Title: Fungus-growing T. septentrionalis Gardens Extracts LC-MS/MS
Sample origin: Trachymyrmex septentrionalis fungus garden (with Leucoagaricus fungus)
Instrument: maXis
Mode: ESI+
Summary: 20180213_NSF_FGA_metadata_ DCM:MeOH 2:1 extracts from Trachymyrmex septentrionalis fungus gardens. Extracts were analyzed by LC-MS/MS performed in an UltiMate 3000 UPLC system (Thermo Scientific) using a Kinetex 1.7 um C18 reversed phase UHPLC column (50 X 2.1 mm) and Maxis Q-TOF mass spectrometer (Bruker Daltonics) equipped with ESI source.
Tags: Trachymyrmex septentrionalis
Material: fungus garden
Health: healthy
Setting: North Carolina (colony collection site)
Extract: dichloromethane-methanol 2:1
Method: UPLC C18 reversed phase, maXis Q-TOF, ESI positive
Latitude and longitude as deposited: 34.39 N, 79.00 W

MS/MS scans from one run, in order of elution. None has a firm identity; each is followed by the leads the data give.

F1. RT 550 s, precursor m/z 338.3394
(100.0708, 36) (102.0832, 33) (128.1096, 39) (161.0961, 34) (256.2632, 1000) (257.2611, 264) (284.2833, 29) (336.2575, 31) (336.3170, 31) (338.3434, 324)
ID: C22H44NO+; most likely C22H43NO as [M+H]+. No structure assigned. A better scan would help confirm this. (p = 0.87).
Annotated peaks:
  m/z 338.3434 C22H44NO+ (precursor)
  m/z 256.2632 C16H34NO+ (loss of C6H10)
Structure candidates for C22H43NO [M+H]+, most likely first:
  0.31 N-cyclohexylhexadecanamide, CCCCCCCCCCCCCCCC(=O)NC1CCCCC1
  0.69 not listed

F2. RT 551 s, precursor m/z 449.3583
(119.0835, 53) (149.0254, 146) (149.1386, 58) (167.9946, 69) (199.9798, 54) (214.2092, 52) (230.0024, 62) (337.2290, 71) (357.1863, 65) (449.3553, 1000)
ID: Low-mass fragments fit 149.1386 C5H17N4O+. No formula scored well. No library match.

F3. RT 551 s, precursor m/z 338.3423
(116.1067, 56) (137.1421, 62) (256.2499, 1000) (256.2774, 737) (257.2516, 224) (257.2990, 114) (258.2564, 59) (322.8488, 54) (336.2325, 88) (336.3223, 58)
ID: Ion formula probably C22H44NO+. A better scan would help confirm this. Some main peaks are unassigned, so the spectrum may be mixed.

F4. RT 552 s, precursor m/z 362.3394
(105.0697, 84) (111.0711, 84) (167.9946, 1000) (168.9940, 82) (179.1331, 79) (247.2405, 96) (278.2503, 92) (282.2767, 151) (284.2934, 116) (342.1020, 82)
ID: Ion formula probably C22H45NNaO+. This ion alone may not settle the call. Some main peaks are unassigned, so the spectrum may be mixed.

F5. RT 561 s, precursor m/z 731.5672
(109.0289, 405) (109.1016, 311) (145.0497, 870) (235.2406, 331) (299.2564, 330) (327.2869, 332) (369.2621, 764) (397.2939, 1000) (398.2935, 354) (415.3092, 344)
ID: Ion formula probably C41H79O10+. (p = 0.79).
Annotated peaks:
  m/z 397.2939 C23H41O5+
  m/z 369.2621 C21H37O5+
  m/z 299.2564 C18H35O3+
  m/z 235.2406 C17H31+
  m/z 145.0497 C6H9O4+
  m/z 109.1016 C8H13+
  m/z 109.0289 C6H5O2+

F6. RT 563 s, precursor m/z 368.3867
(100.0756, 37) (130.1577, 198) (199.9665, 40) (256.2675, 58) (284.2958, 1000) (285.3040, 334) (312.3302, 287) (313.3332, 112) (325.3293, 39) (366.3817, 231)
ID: Ranked ion formulas (unconfirmed): C24H50NO+ 0.43. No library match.

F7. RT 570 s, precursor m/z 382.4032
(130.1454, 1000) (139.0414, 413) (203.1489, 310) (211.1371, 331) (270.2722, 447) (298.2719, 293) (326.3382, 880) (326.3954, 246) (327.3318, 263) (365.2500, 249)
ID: Composition C25H52NO+; not identified further. A better scan would help confirm this.

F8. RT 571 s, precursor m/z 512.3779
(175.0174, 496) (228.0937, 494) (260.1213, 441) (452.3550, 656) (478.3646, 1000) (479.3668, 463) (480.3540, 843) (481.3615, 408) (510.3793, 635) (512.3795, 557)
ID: Precursor loses CH4O to 480.3540, C2H4O2 to 452.3550. No formula scored well. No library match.

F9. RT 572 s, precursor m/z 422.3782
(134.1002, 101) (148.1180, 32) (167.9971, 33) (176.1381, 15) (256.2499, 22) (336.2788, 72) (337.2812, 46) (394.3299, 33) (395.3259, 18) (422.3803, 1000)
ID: Ion formula probably C30H48N+.

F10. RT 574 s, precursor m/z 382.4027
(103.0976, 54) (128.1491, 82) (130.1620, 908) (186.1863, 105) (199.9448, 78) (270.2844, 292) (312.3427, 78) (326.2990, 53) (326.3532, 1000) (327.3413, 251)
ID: Composition C25H52NO+; not identified further. A better scan would help confirm this.

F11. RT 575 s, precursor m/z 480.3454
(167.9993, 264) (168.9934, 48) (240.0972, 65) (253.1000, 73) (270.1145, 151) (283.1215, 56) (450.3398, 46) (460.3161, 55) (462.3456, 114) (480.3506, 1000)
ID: No formula scored well. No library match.

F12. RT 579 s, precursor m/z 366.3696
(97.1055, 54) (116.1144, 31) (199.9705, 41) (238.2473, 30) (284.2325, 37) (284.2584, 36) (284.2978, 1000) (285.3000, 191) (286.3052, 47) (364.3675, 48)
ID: Ion formula probably C24H48NO+. A better scan would help confirm this. Some main peaks are unassigned, so the spectrum may be mixed.

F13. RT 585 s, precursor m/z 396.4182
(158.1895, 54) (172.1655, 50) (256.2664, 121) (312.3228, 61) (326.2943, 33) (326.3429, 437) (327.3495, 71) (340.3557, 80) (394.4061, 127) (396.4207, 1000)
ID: [M+H]+ of C26H53NO; probably amylamine-C21:0, CCCCCCCCCCCCCCCCCCCCC(=O)NCCCCC or a near isomer. A better scan would help confirm this. (p = 0.78).
Annotated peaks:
  m/z 396.4207 C26H54NO+ (precursor)
  m/z 340.3557 C22H46NO+ (loss of C4H8)
  m/z 326.3429 C21H44NO+ (loss of C5H10)
  m/z 158.1895 C10H24N+
Structure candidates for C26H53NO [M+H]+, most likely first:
  0.10 N-decylhexadecanamide, CCCCCCCCCCCCCCCC(=O)NCCCCCCCCCC
  0.05 amylamine-C21:0, CCCCCCCCCCCCCCCCCCCCC(=O)NCCCCC
  0.85 not listed

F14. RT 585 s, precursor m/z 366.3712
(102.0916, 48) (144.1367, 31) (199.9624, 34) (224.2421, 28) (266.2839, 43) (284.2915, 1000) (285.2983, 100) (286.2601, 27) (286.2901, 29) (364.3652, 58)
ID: Ion formula probably C24H48NO+. A better scan would help confirm this. Some main peaks are unassigned, so the spectrum may be mixed.

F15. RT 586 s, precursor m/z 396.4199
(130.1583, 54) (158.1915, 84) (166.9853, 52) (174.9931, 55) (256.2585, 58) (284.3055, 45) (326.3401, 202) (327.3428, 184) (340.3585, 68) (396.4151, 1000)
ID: Precursor loses C4H8 to 340.3585. Low-mass fragments fit 158.1915 C10H24N+, 130.1583 C8H20N+. No formula scored well. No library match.

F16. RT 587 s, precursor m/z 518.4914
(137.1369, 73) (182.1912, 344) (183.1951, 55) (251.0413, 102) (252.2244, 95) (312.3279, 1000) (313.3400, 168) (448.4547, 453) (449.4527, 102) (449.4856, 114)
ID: Ranked ion formulas (unconfirmed): C34H64NO2+ 0.57. Under C34H64NO2+: fragment formulas: 448.4547 C30H58NO+, 312.3279 C20H42NO+, 182.1912 C12H24N+. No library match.

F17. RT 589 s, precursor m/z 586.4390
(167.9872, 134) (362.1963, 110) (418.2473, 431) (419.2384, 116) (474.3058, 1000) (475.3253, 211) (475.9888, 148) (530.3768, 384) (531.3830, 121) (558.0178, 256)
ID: Ion formula probably C36H61NO3P+. A better scan would help confirm this. Some main peaks are unassigned, so the spectrum may be mixed.

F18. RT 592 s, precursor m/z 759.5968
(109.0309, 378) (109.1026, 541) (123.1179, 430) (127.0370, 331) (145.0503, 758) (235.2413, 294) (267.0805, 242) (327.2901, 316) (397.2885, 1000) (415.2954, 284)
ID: Low-mass fragments fit 123.1179 C9H15+. No formula scored well. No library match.

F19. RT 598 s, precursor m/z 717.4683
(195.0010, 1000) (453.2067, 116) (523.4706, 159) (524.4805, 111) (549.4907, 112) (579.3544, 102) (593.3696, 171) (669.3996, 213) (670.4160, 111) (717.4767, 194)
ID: Ion formula probably C36H71NaO10P+.
Annotated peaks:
  m/z 717.4767 C36H71NaO10P+ (precursor)
  m/z 549.4907 C35H65O4+ (loss of CH6NaO6P)

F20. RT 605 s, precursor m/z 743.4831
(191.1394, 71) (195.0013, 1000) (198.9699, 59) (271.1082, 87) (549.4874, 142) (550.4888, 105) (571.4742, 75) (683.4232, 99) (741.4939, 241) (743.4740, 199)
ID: Composition C38H73NaO10P+; not identified further.

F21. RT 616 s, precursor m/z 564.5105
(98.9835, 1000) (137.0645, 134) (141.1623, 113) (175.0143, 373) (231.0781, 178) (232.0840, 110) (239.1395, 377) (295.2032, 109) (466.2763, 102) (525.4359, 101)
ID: Ion formula probably C32H71NO4P+. (p = 0.69).
Annotated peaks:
  m/z 295.2032 C14H32O4P+
  m/z 239.1395 C10H24O4P+
  m/z 98.9835 H4O4P+
Structure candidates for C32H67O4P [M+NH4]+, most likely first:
  0.32 Dihexadecyl hydrogen phosphate, CCCCCCCCCCCCCCCCOP(=O)(O)OCCCCCCCCCCCCCCCC
  0.68 not listed

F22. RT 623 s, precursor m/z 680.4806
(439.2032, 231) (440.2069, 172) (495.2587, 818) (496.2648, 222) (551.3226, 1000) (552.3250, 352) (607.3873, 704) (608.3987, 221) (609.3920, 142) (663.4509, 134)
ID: Ion formula probably C42H67NO4P+.

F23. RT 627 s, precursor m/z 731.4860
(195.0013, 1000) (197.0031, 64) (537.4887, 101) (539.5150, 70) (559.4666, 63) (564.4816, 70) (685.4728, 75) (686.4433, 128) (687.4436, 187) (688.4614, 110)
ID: Ion formula probably C37H73NaO10P+. A better scan would help confirm this.

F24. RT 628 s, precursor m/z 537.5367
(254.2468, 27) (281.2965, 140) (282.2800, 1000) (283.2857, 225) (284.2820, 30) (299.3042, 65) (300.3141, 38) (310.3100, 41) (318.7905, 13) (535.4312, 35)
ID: [M+H]+ of C34H68N2O2; a weak lead is N-[2-(hexadecanoylamino)ethyl]hexadecanamide, CCCCCCCCCCCCCCCC(=O)NCCNC(=O)CCCCCCCCCCCCCCC or something close to it. Class: Fatty Acyls. (p = 0.68).
Annotated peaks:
  m/z 310.3100 C20H40NO+
  m/z 299.3042 C18H39N2O+
  m/z 282.2800 C18H36NO+
  m/z 281.2965 C18H37N2+
Structure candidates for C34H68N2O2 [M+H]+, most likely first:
  0.68 N-[2-(hexadecanoylamino)ethyl]hexadecanamide, CCCCCCCCCCCCCCCC(=O)NCCNC(=O)CCCCCCCCCCCCCCC
  0.32 not listed

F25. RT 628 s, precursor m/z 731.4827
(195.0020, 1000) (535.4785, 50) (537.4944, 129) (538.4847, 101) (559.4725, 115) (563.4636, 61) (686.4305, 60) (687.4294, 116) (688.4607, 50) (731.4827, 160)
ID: Ion formula probably C37H73NaO10P+.
Annotated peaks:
  m/z 731.4827 C37H73NaO10P+ (precursor)
  m/z 195.0020 C3H9NaO6P+

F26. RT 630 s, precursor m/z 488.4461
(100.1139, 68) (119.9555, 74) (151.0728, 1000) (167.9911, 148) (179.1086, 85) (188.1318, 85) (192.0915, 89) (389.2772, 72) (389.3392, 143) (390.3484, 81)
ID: Ion formula probably C32H58NO2+. A better scan would help confirm this. Some main peaks are unassigned, so the spectrum may be mixed.

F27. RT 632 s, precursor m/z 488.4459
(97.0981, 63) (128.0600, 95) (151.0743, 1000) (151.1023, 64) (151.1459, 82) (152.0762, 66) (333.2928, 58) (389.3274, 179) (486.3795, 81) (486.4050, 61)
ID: Ion formula probably C32H58NO2+. (p = 0.76).
Annotated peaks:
  m/z 389.3274 C25H43NO2+•
  m/z 151.0743 C9H11O2+
Structure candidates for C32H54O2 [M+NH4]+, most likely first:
  0.10 C=C(C)Cc1c(O)c(C)c(C)c2c1CCC(C)(CCCC(C)CCCC(C)CCCC(C)C)O2
  0.04 C=CC1(CCCC(C)CCCCCCCC(C)C)CCc2c(CC(C)C)c(O)c(C)c(C)c2O1
  0.86 not listed

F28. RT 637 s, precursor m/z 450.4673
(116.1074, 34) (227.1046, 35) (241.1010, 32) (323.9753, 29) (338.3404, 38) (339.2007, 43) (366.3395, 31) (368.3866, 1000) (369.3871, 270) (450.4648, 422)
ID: C30H60NO+; most likely C30H59NO as [M+H]+. No structure assigned. Class: Fatty Acyls. (p = 0.86).
Annotated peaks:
  m/z 450.4648 C30H60NO+ (precursor)
  m/z 368.3866 C24H50NO+ (loss of C6H10)
Structure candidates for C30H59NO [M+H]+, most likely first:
  0.23 CCCCCCCCCCCCCCCCCCCCCCCC(=O)NC1CCCCC1 (in silico)
  0.77 not listed

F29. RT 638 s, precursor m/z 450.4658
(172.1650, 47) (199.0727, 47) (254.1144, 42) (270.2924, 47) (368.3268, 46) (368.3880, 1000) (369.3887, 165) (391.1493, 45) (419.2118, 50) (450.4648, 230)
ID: C30H60NO+; most likely C30H59NO as [M+H]+. No structure assigned. Class: Fatty Acyls. A better scan would help confirm this. (p = 0.82).
Annotated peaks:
  m/z 450.4648 C30H60NO+ (precursor)
  m/z 368.3880 C24H50NO+ (loss of C6H10)
Structure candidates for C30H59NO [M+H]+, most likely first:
  0.20 CCCCCCCCCCCCCCCCCCCCCCCC(=O)NC1CCCCC1 (in silico)
  0.80 not listed

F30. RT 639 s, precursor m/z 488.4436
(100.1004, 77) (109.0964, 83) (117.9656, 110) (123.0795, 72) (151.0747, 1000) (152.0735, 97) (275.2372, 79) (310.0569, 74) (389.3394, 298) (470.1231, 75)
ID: Ion formula probably C32H58NO2+. A better scan would help confirm this. (p = 0.70).
Annotated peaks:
  m/z 389.3394 C26H45O2+ (loss of C6H13N)
  m/z 275.2372 C19H31O+
  m/z 151.0747 C9H11O2+
  m/z 123.0795 C8H11O+
